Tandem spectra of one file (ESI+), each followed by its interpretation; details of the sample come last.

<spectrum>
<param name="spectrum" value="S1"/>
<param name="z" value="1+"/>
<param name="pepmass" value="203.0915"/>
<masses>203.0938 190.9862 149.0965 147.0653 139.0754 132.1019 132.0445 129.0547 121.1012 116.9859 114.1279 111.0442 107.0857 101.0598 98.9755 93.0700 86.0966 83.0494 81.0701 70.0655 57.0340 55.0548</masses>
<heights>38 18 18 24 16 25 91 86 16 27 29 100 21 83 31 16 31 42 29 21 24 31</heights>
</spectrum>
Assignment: Neutral losses: CH2O2 + H2O to 139.0754, C6H10O4 to 57.0340. Low-mass fragments fit 149.0965 C10H13O+, 93.0700 C7H9+, 81.0701 C6H9+, 70.0655 C4H8N+, 57.0340 C3H5O+, 55.0548 C4H7+. Possible markers: 70.0655 (proline immonium). Eluted at 49 s.

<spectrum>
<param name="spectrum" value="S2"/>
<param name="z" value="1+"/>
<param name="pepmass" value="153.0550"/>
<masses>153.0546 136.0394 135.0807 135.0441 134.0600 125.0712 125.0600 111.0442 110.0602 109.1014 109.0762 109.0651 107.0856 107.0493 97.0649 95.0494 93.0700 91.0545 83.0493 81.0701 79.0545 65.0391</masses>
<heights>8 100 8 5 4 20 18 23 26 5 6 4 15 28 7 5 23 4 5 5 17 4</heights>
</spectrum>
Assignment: Composition C8H9O3+; not identified further. Much of the strong signal is not assigned to this ion. Eluted at 53 s.

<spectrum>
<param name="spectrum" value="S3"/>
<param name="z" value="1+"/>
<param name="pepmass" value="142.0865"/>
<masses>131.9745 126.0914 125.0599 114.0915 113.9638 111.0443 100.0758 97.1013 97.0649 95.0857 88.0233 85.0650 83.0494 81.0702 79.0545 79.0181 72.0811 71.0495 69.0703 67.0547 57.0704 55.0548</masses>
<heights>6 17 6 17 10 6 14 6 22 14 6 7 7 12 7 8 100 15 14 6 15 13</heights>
<assignment>"" "" "C7H9O2+ (loss of NH3)" "C6H12NO+ (loss of CO)" "" "C6H7O2+ (loss of CH5N)" "C5H10NO+ (loss of C2H2O)" "" "C6H9O+ (loss of CH3NO)" "" "" "C5H9O+ (loss of C2H3NO)" "C5H7O+ (loss of C2H5NO)" "C6H9+ (loss of CH3NO2)" "C6H7+ (loss of CH5NO2)" "C5H3O+ (loss of C2H9NO)" "C4H10N+ (loss of C3H2O2)" "C4H7O+ (loss of C3H5NO)" "C5H9+ (loss of C2H3NO2)" "C5H7+ (loss of C2H5NO2)" "C4H9+ (loss of C3H3NO2)" "C4H7+ (loss of C3H5NO2)"</assignment>
</spectrum>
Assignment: Ion C7H12NO2+, likely [M+H]+ of C7H11NO2; structure open. Eluted at 51 s.

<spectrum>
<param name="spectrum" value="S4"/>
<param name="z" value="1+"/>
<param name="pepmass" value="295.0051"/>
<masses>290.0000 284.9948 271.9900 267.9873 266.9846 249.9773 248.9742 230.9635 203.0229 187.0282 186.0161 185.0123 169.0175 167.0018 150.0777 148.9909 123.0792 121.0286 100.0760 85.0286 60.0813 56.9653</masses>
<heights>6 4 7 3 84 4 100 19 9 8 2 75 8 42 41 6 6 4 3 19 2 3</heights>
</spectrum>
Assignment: Low-mass fragments fit 85.0286 C4H5O2+. Possible markers: 85.0286 (the acylcarnitine marker). Formula candidates: C13H9Cl2N2O2+ 0.11. Eluted at 48 s.

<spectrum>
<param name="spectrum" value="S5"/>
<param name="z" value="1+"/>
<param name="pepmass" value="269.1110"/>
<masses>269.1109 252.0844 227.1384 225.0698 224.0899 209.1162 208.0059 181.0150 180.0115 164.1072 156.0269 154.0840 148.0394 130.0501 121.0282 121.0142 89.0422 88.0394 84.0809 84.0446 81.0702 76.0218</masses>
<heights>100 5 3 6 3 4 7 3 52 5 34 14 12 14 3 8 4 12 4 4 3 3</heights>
<assignment>"C10H18N2NaO5+ precursor" "C10H15NNaO5+ (loss of NH3)" "" "" "C9H15NNaO4+ (loss of CH3NO)" "" "" "" "" "" "C4H7NNaO4+ (loss of C6H11NO)" "C6H13NNaO2+ (loss of C4H5NO3)" "C8H6NO2+ (loss of C2H12NNaO3)" "C5H8NO3+ (loss of C5H10NNaO2)" "C7H5O2+ (loss of C3H13N2NaO3)" "C3H5O5+ (loss of C7H13N2Na)" "" "C3H6NO2+ (loss of C7H12NNaO3)" "C5H10N+ (loss of C5H8NNaO5)" "C4H6NO+ (loss of C6H12NNaO4)" "C6H9+ (loss of C4H9N2NaO5)" ""</assignment>
</spectrum>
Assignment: Ion C10H18N2NaO5+, likely [M+Na]+ of C10H18N2O5; structure open. Another ion of the same compound would help confirm this. Eluted at 52 s.

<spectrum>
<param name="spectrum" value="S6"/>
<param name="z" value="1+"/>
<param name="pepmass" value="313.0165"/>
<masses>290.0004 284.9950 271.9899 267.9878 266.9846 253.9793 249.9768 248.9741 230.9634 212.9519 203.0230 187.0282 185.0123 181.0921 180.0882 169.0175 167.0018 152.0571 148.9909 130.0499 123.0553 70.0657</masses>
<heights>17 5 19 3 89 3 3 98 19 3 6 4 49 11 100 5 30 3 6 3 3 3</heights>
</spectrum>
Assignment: Reads as metal adduct ion. Eluted at 51 s.

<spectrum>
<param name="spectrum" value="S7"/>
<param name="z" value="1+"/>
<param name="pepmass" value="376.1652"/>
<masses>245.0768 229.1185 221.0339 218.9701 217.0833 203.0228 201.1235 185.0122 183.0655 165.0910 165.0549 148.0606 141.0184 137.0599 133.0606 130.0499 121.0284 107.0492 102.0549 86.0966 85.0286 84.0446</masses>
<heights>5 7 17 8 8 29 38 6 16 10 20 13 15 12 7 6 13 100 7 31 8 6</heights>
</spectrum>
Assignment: Low-mass fragments fit 130.0499 C5H8NO3+, 102.0549 C4H8NO2+, 86.0966 C5H12N+, 85.0286 C4H5O2+, 84.0446 C4H6NO+. Possible markers: 86.0966 (leucine or isoleucine immonium). Eluted at 50 s.

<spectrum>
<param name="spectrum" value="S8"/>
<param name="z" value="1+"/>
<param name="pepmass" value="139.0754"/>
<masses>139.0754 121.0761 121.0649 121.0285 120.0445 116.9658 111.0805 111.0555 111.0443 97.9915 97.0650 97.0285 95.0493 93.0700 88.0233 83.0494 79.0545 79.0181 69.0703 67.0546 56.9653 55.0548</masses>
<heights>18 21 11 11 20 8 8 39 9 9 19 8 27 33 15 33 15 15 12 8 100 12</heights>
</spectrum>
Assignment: Ion C8H11O2+, likely [M+H]+ of C8H10O2; structure open. Eluted at 48 s.

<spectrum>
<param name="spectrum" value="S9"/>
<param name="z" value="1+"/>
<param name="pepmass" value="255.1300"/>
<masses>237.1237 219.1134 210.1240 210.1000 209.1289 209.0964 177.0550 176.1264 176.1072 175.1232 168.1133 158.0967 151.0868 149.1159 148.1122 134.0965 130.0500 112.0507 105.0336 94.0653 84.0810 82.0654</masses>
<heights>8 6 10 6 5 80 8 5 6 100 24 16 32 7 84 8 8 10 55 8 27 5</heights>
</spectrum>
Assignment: Best ion formula, uncertain: C10H20N2NaO4+. The call may need more than this one scan. Much of the strong signal is not assigned to this ion. Eluted at 52 s.

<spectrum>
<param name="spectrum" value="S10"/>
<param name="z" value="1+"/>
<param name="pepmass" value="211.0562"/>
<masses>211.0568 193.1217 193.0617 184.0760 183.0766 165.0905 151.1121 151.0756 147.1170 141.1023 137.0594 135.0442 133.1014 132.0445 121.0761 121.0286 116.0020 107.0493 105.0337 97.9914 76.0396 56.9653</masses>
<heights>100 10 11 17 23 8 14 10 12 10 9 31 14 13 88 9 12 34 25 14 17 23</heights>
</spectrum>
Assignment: Low-mass fragments fit 76.0396 C2H6NO2+. Eluted at 49 s.

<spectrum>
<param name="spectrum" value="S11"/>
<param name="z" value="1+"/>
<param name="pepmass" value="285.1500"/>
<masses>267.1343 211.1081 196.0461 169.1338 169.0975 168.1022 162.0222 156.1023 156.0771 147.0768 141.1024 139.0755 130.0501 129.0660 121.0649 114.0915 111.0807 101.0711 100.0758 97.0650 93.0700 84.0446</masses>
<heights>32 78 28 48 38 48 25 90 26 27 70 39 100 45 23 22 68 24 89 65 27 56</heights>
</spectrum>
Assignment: Low-mass fragments fit 93.0700 C7H9+, 84.0446 C4H6NO+. Possible markers: 84.0446 (glutamate or glutamine fragment). Eluted at 48 s.

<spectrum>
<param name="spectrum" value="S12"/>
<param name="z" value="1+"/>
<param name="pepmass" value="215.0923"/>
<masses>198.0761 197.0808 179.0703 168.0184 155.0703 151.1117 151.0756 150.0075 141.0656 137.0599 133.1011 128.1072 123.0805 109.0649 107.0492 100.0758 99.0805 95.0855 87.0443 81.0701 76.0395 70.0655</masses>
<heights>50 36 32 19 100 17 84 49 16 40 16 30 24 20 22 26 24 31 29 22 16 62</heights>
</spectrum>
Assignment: Neutral losses: H2O to 197.0808, 2 H2O to 179.0703, C2H4O2 to 155.0703, CH2O2 + H2O to 151.0756. Low-mass fragments fit 95.0855 C7H11+, 87.0443 C4H7O2+, 81.0701 C6H9+, 76.0395 C2H6NO2+, 70.0655 C4H8N+. Possible markers: 70.0655 (proline immonium). Eluted at 53 s.

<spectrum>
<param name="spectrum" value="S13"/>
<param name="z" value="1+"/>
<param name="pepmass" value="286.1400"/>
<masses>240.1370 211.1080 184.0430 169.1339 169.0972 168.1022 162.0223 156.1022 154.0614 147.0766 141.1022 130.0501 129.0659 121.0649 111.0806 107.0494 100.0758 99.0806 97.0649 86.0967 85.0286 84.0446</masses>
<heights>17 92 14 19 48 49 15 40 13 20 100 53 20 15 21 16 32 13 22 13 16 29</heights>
<assignment>"" "C10H15N2O3+ (loss of C2H5NO2)" "" "C9H17N2O+ (loss of C3H3NO4)" "C8H13N2O2+ (loss of C4H7NO3)" "C9H14NO2+ (loss of C3H6N2O3)" "" "C8H14NO2+ (loss of C4H6N2O3)" "C6H8N3O2+ (loss of C6H12O3)" "C5H11N2O3+ (loss of C7H9NO2)" "C7H13N2O+ (loss of C5H7NO4)" "C5H8NO3+ (loss of C7H12N2O2)" "C5H9N2O2+ (loss of C7H11NO3)" "C8H9O+ (loss of C4H11N3O4)" "C7H11O+ (loss of C5H9N3O4)" "C7H7O+ (loss of C5H13N3O4)" "C5H10NO+ (loss of C7H10N2O4)" "C6H11O+ (loss of C6H9N3O4)" "C6H9O+ (loss of C6H11N3O4)" "C5H12N+" "C4H5O2+" "C4H6NO+"</assignment>
</spectrum>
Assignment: Ion C12H20N3O5+, likely [M+H]+ of C12H19N3O5; structure open. Class: Carboxylic acids and derivatives. Eluted at 48 s.

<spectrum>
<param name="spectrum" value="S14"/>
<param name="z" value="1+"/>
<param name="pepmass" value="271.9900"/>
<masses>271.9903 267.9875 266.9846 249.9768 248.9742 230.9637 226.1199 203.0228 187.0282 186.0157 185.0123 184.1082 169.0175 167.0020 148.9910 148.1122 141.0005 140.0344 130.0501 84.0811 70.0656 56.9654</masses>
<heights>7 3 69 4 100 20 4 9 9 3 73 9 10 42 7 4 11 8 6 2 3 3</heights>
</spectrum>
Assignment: Reads as metal adduct ion. Eluted at 49 s.

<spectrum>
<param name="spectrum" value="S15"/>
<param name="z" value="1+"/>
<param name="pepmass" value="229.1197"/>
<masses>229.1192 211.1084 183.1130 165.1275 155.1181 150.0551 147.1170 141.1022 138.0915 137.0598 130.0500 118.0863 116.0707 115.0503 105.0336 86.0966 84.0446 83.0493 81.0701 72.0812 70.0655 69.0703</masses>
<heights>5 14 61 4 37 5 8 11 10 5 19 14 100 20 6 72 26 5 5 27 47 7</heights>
<assignment>"C10H17N2O4+ precursor" "C10H15N2O3+ (loss of H2O)" "C9H15N2O2+ (loss of CH2O2)" "" "C8H15N2O+ (loss of C2H2O3)" "C8H8NO2+ (loss of C2H9NO2)" "" "C7H13N2O+ (loss of C3H4O3)" "C8H12NO+ (loss of C2H5NO3)" "C8H9O2+ (loss of C2H8N2O2)" "C5H8NO3+ (loss of C5H9NO)" "C5H12NO2+ (loss of C5H5NO2)" "C5H10NO2+ (loss of C5H7NO2)" "C4H7N2O2+ (loss of C6H10O2)" "C7H5O+ (loss of C3H12N2O3)" "C5H12N+ (loss of C5H5NO4)" "C4H6NO+ (loss of C6H11NO3)" "C5H7O+ (loss of C5H10N2O3)" "C6H9+ (loss of C4H8N2O4)" "C4H10N+ (loss of C6H7NO4)" "C4H8N+ (loss of C6H9NO4)" "C5H9+ (loss of C5H8N2O4)"</assignment>
</spectrum>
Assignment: Ion C10H17N2O4+, likely [M+H]+ of C10H16N2O4; structure open. Class: Carboxylic acids and derivatives. Eluted at 54 s.
Candidates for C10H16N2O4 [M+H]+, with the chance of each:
- Pyroglutamylvaline, CC(C)C(NC(=O)C1CCC(=O)N1)C(=O)O, p=0.23
- Hydroxyprolyl-Proline, O=C(O)C1CCCN1C(=O)C1CC(O)CN1, p=0.03
- CC(C)C(N)C(=O)N1C(=O)CCC1C(=O)O, p=0.03
- none of these, p=0.71

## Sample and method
Species: Homo sapiens
Mass spectrometer: Q Exactive
Extract: methanol
Material: urine
Method: C18 positive ESI, Q Exactive
Clinical group: healthy
Title: Amerindians UrbanizationGradient
